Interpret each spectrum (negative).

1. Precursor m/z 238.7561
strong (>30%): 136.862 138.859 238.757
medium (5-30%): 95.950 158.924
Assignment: Likely inorganic or metal-containing ion. (p = 0.65). Retention 0.3 min. Collision energy 25.

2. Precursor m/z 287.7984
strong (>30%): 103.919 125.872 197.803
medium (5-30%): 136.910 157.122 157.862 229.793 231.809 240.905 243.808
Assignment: Likely inorganic or metal-containing ion. (p = 0.80). Retention 0.2 min. Collision energy 25.

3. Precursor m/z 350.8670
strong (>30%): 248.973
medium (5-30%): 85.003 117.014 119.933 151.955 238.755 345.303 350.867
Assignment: Likely inorganic or metal-containing ion. (p = 0.65). Retention 0.3 min. Collision energy 25.

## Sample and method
Source: Homo sapiens
MS platform: Thermo Q Exactive Orbitrap
Medium: DMEM with 10% fetal bovine serum
Material: renal cancer cells
Genotype: STBD1 knockdown (shSTBD1)
Extract: methanol-chloroform lipid extraction
Method: negative ion mode
Strain: RCC4
Data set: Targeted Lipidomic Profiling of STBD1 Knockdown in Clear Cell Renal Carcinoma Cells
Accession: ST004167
